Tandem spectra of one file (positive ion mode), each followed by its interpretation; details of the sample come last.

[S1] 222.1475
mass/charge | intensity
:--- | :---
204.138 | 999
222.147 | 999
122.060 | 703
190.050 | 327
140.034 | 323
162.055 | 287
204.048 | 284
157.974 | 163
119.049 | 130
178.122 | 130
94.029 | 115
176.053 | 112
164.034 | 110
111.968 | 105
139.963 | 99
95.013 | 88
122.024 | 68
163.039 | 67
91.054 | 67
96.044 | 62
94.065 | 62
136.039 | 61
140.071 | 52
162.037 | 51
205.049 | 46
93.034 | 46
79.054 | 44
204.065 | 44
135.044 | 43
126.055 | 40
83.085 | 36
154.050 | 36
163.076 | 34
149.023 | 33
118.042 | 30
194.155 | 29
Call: Mass differences fit H2O to 204.138. By mass alone: 140.071 C7H10NO2+, 95.013 C5H3O2+, 94.065 C6H8N+, 91.054 C7H7+. RT 3.0 min.

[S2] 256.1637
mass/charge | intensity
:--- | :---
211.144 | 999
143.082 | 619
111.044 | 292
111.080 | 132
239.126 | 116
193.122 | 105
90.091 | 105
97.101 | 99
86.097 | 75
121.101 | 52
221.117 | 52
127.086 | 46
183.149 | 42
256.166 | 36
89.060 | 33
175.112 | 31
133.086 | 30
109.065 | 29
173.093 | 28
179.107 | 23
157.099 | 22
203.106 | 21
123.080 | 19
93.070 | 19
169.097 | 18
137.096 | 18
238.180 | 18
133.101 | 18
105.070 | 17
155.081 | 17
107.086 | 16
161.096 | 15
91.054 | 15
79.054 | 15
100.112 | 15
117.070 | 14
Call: Main product ions: 211.144 C11H19N2O2+, 143.082 C6H11N2O2+, 111.044 C6H7O2+. Likely formula C12H21N3O3 ([M+H]+, ion C12H22N3O3+). RT 3.0 min.

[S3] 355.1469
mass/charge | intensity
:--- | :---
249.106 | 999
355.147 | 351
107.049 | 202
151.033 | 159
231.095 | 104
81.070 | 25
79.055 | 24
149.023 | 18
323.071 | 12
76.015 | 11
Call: Assigned ions: 249.106 C13H17N2OS+, 231.095 C13H15N2S+, 151.033 C7H7N2S+, 107.049 C7H7O+. Likely formula C20H22N2O2S ([M+H]+, ion C20H23N2O2S+). RT 3.1 min.

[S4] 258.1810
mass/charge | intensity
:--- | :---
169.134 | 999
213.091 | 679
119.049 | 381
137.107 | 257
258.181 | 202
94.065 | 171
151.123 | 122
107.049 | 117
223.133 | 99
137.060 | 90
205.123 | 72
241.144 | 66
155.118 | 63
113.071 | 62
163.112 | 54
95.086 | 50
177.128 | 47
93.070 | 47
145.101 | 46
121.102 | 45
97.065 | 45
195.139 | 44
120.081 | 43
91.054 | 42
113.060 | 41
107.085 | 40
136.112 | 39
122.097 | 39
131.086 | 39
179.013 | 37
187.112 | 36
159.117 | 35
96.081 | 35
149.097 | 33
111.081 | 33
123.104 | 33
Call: By mass alone: 151.123 C9H15N2+, 137.107 C8H13N2+, 113.071 C5H9N2O+, 107.049 C7H7O+, 94.065 C6H8N+. RT 2.9 min.

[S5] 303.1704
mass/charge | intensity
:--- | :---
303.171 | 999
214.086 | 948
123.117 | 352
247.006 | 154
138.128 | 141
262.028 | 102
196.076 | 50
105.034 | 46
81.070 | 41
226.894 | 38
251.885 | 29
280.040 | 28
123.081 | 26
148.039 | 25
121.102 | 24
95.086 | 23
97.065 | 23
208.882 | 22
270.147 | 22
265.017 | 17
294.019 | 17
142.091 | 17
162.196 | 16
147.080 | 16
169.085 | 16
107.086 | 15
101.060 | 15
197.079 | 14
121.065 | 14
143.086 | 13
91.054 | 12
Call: Fragments: 214.086 C13H12NO2+, 138.128 C9H16N+, 123.117 C9H15+. Likely formula C17H22N2O3 ([M+H]+, ion C17H23N2O3+). RT 2.9 min.
Candidates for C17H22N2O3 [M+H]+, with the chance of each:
  CC1(C)CC(N2C(=O)c3ccccc3C2=O)CC(C)(C)N1O: 29%
  not listed: 71%

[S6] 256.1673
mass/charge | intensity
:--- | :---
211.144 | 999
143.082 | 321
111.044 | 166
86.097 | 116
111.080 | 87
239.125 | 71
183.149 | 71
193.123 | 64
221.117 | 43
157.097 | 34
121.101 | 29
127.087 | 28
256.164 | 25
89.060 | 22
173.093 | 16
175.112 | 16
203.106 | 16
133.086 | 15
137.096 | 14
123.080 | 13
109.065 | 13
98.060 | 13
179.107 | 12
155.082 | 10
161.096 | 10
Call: Likely formula C12H21N3O3 ([M+H]+, ion C12H22N3O3+). Class: Carboxylic acids and derivatives. RT 3.0 min.

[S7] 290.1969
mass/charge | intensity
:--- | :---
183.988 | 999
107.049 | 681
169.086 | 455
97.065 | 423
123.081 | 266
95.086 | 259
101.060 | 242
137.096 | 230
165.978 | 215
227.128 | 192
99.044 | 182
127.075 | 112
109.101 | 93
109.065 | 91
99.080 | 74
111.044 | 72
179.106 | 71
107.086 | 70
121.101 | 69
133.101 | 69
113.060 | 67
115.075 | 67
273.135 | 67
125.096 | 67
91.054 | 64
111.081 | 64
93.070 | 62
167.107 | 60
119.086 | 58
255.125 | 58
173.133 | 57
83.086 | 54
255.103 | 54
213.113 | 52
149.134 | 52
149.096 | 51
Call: Tentative composition C14H28NO5+. Another ion of the same compound would help confirm this. RT 2.9 min.

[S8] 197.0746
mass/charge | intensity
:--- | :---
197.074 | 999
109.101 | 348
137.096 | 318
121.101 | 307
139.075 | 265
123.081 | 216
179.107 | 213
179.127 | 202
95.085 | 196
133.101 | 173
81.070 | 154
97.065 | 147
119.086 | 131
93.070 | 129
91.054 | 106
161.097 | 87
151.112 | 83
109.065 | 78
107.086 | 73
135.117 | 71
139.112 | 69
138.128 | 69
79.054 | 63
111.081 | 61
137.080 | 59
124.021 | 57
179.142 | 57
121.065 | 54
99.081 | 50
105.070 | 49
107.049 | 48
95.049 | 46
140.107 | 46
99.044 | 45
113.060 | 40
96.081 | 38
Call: Assigned ions: 137.096 C9H13O+, 121.101 C9H13+, 109.101 C8H13+, 97.065 C6H9O+, 95.085 C7H11+, 81.070 C6H9+. Tentative composition C9H13N2OS+. RT 2.9 min.

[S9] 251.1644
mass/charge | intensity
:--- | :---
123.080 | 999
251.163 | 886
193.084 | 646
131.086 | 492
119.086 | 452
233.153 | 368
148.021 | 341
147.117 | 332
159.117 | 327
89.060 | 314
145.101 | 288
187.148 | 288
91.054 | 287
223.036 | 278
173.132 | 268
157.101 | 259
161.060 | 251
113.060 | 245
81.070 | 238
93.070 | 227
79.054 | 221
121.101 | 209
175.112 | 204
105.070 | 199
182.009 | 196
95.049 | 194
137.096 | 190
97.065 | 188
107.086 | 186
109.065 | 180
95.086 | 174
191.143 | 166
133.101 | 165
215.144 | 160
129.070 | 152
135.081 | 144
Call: Mass differences fit H2O to 233.153, 2 H2O to 215.144, C2H4O2 to 191.143, CH2O2 + H2O to 187.148. Likely formula C15H22O3 ([M+H]+, ion C15H23O3+). RT 2.9 min.

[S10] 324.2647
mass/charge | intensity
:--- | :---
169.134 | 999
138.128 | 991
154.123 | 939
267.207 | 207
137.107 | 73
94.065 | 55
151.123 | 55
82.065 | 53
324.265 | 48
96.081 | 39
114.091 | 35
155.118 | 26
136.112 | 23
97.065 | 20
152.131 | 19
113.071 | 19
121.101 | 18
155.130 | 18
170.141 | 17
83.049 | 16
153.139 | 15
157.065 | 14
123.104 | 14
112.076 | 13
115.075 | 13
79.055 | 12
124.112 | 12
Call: Main product ions: 267.207 C15H27N2O2+, 169.134 C9H17N2O+, 154.123 C9H16NO+, 138.128 C9H16N+, 137.107 C8H13N2+, 94.065 C6H8N+. Tentative composition C18H34N3O2+. RT 2.9 min.

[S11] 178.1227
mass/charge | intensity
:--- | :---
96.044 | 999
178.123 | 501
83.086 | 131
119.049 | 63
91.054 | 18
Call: Fragment formulas: 96.044 C5H6NO+, 83.086 C6H11+. Likely formula C11H15NO ([M+H]+, ion C11H16NO+). RT 3.1 min.

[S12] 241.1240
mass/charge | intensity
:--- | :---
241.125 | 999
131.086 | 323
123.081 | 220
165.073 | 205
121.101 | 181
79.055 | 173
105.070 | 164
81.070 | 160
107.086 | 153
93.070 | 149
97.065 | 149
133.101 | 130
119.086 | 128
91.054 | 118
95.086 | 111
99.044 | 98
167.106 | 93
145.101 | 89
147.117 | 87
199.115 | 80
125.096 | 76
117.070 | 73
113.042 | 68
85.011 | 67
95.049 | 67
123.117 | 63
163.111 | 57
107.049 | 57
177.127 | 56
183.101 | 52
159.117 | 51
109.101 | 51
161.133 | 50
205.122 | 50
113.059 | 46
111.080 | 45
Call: By mass alone: 131.086 C10H11+, 121.101 C9H13+, 105.070 C8H9+, 81.070 C6H9+, 79.055 C6H7+. RT 2.9 min.

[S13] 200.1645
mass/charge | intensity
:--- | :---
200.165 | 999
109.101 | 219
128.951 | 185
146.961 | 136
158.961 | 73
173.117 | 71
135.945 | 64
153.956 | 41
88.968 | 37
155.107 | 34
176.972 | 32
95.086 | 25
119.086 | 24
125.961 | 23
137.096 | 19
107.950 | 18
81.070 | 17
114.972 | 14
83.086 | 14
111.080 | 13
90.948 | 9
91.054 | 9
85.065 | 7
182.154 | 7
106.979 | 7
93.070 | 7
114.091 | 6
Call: Mass differences fit C2H7N to 155.107, C3H9NO2 to 109.101. Tentative composition C11H22NO2+. This spectrum alone may not be enough to confirm it. RT 2.9 min.

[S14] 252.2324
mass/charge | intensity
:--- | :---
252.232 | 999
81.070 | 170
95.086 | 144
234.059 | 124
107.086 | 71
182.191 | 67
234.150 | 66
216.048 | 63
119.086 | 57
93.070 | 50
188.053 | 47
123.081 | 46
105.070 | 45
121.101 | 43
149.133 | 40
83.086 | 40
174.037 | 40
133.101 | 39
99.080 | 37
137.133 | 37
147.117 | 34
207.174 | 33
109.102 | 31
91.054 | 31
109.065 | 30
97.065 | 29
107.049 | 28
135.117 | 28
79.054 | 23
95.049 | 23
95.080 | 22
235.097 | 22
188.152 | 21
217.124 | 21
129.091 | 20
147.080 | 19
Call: Mass differences fit C2H7N to 207.174. Likely formula C16H29NO ([M+H]+, ion C16H30NO+). This scan alone may not settle the call. RT 3.0 min.

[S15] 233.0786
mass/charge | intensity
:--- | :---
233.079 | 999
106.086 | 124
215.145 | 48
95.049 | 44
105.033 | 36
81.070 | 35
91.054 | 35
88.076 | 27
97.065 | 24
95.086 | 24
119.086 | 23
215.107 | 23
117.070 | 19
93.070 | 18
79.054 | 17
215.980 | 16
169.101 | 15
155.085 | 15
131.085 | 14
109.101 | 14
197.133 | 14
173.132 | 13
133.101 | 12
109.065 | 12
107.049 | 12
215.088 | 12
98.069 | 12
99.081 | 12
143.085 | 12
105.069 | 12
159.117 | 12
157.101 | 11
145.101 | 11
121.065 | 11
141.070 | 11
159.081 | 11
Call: Tentative composition C11H14NaO4+. RT 2.9 min.
Candidates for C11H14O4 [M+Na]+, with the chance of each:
  Dimethyl carbate, COC(=O)C1C2C=CC(C2)C1C(=O)OC: 50%
  not listed: 50%

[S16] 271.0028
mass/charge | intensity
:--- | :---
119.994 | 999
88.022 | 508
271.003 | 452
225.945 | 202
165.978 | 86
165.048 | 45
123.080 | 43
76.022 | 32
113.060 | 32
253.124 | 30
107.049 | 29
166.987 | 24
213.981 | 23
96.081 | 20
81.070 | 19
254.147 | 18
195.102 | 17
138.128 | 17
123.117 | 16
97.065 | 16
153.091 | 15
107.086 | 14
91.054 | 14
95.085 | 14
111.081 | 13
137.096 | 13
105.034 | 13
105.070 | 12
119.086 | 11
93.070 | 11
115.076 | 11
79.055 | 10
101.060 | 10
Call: Mass differences fit C2H7N to 225.945. Fragments: 165.978 C7H4NS2+, 165.048 C8H9N2S+, 119.994 C3H6NS2+, 88.022 C3H6NS+. Likely formula C10H10N2OS3 ([M+H]+, ion C10H11N2OS3+). RT 3.0 min.

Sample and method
Organism or sample type: Marinobacter
Instrument: Q Exactive
Preparation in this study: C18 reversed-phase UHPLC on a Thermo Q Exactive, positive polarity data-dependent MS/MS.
Treatment: iron 3 mM
Dataset: Bacterial inhibitory zone exp 20190118
